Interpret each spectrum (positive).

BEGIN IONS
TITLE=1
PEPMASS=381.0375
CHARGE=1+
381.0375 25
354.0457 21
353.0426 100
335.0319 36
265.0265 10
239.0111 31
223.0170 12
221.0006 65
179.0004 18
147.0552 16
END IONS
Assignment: Reads as metal adduct ion. RT 169 s.

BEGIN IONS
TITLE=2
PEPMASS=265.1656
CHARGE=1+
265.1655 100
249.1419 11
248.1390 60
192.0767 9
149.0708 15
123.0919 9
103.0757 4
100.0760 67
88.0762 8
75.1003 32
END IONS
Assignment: C13H21N4O2+; most likely C13H20N4O2 as [M+H]+. No structure assigned. RT 172 s.
Fragment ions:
88.0762 = C4H10NO+ (C9H11N3O lost)
100.0760 = C5H10NO+ (C8H11N3O lost)
103.0757 = C5H11O2+ (C8H10N4 lost)
123.0919 = C7H11N2+ (C6H10N2O2 lost)
149.0708 = C8H9N2O+ (C5H12N2O lost)
192.0767 = C9H10N3O2+ (C4H11N lost)
248.1390 = C13H18N3O2+ (NH3 lost)
265.1655 = precursor

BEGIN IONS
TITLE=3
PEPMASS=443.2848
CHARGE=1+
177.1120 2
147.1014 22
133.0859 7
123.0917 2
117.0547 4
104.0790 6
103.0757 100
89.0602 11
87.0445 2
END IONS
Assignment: Tentatively COCCOCCOCCOCCOCCOCCOCCOCCOCCOC (C20H42O10, [M+H]+). Class: Organooxygen compounds. RT 174 s.
Candidates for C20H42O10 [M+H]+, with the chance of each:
COCCOCCOCCOCCOCCOCCOCCOCCOCCOC, p=57%
not listed, p=43%
Fragment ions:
89.0602 = C4H9O2+
103.0757 = C5H11O2+
117.0547 = C5H9O3+
147.1014 = C7H15O3+

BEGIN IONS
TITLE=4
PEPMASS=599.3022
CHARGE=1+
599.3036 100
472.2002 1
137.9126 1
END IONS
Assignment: Ion formula C25H52KO13+; adduct and structure open. This ion alone may not settle the call. RT 173 s.

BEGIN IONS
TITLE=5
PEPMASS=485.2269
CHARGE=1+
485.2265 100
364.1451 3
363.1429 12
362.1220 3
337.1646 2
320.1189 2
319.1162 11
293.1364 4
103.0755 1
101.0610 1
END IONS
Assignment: C25H30N6NaO3+; most likely C25H30N6O3 as [M+Na]+. No structure assigned. RT 169 s.
Fragment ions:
101.0610 = C5H9O2+
103.0755 = C5H11O2+
319.1162 = C16H16N4NaO2+ (C9H14N2O lost)
485.2265 = precursor

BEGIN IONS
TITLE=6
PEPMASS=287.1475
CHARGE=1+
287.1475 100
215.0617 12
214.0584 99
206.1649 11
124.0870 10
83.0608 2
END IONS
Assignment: Tentative composition C13H20N4NaO2+. This ion alone may not settle the call. RT 169 s.
Fragment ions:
124.0870 = C6H10N3+ (C7H10NNaO2 lost)
206.1649 = C12H20N3+ (CNNaO2 lost)
214.0584 = C9H9N3NaO2+ (C4H11N lost)
287.1475 = precursor

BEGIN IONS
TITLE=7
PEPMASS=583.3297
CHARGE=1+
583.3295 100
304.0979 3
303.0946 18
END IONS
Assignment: Tentatively COCCOCCOCCOCCOCCOCCOCCOCCOCCOCCOCCOCCO (C25H52O13, [M+Na]+). This ion alone may not settle the call. RT 171 s.
Fragment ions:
303.0946 = C9H19O11+
583.3295 = precursor

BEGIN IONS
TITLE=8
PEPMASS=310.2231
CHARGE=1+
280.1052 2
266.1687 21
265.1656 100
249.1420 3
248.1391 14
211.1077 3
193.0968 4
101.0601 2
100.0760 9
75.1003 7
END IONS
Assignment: C14H32NO6+; most likely C14H28O6 as [M+NH4]+. No structure assigned. A better scan would help confirm this. RT 170 s.
Candidates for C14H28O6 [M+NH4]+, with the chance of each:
C=CCOCCOCCOCCOCCOCCOC, p=36%
not listed, p=64%
Fragment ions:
265.1656 = C12H25O6+ (C2H7N lost)

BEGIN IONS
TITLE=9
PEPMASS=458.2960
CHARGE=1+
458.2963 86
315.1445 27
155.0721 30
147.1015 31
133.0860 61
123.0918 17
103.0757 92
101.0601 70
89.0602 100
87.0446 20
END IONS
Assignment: C20H44NO10+; most likely C20H40O10 as [M+NH4]+. No structure assigned. RT 170 s.
Candidates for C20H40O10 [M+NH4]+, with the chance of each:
CCOC(=O)CCOCCOCCOCCOCCOCCOCCOCCOC, p=5%
COCCOCCOCCOCCOCCOCCOCCOCCOCC1CO1, p=5%
not listed, p=90%
Fragment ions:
87.0446 = C4H7O2+
89.0602 = C4H9O2+
101.0601 = C5H9O2+
103.0757 = C5H11O2+
147.1015 = C7H15O3+
458.2963 = precursor

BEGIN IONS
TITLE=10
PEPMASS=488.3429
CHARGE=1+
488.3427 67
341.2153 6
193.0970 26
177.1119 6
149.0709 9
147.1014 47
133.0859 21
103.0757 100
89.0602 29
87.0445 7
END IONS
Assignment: C22H50NO10+; most likely C22H46O10 as [M+NH4]+. No structure assigned. A better scan would help confirm this. RT 174 s.
Candidates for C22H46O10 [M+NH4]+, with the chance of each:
CCCOCCOCCOCCOCCOCCOCCOCCOCCOCCOC, p=44%
COCCOCCOCCOCCOCCOCCOCCOCCOCCOC(C)C, p=12%
not listed, p=44%
Fragment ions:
87.0445 = C4H7O2+
89.0602 = C4H9O2+
103.0757 = C5H11O2+
147.1014 = C7H15O3+
177.1119 = C8H17O4+
341.2153 = C15H33O8+ (C7H17NO2 lost)
488.3427 = precursor

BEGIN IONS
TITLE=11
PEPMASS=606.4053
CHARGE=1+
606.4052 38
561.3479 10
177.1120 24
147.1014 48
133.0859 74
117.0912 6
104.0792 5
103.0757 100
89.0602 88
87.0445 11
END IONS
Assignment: C27H60NO13+; most likely C27H56O13 as [M+NH4]+. No structure assigned. RT 171 s.
Candidates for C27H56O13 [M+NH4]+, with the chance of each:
CCOCCOCCOCCOCCOCCOCCOCCOCCOCCOCCOCCOCCOC, p=40%
CCCOCCOCCOCCOCCOCCOCCOCCOCCOCCOCCOCCOCCO, p=6%
not listed, p=54%
Fragment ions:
87.0445 = C4H7O2+
89.0602 = C4H9O2+
103.0757 = C5H11O2+
117.0912 = C6H13O2+
147.1014 = C7H15O3+
177.1120 = C8H17O4+
561.3479 = C25H53O13+ (C2H7N lost)
606.4052 = precursor

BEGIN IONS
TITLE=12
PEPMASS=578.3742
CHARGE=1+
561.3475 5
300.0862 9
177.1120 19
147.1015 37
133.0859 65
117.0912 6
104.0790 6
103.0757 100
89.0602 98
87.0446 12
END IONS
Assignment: [M+NH4]+ of C25H52O13, probably COCCOCCOCCOCCOCCOCCOCCOCCOCCOCCOCCOCCO. RT 171 s.
Candidates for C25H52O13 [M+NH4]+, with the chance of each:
COCCOCCOCCOCCOCCOCCOCCOCCOCCOCCOCCOCCO, p=70%
not listed, p=30%
Fragment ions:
87.0446 = C4H7O2+
89.0602 = C4H9O2+
103.0757 = C5H11O2+
117.0912 = C6H13O2+
147.1015 = C7H15O3+
177.1120 = C8H17O4+
561.3475 = C25H53O13+ (NH3 lost)

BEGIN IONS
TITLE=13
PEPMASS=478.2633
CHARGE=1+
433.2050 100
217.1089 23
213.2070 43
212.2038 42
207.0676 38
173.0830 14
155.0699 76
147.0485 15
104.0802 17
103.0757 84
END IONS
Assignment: Tentative composition C20H41NNaO10+. This ion alone may not settle the call. RT 167 s.
Fragment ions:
103.0757 = C5H11O2+
217.1089 = C10H17O5+
433.2050 = C18H34NaO10+ (C2H7N lost)

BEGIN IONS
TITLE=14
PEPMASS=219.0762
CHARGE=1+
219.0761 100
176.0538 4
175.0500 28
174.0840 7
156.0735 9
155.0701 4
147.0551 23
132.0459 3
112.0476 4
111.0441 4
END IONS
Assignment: Tentative composition C11H11N2O3+. RT 174 s.
Fragment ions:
111.0441 = C6H7O2+ (C5H4N2O lost)
132.0459 = C8H6NO+ (C3H5NO2 lost)
147.0551 = C8H7N2O+ (C3H4O2 lost)
175.0500 = C9H7N2O2+ (C2H4O lost)
219.0761 = precursor

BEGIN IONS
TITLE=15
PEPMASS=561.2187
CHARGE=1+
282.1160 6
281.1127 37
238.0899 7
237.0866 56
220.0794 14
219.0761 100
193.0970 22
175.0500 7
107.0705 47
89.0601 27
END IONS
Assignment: Fragments with one fitting formula: 107.0705 C4H11O3+, 89.0601 C4H9O2+. RT 168 s.

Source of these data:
Organism: Homo sapiens
Mass spectrometer: Q Exactive
Preparation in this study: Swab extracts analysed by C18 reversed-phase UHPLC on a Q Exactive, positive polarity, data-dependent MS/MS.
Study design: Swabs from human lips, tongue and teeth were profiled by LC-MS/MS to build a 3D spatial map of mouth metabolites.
Material: mouth swab
Method: C18 RP-UHPLC, Q Exactive, positive mode
Dataset: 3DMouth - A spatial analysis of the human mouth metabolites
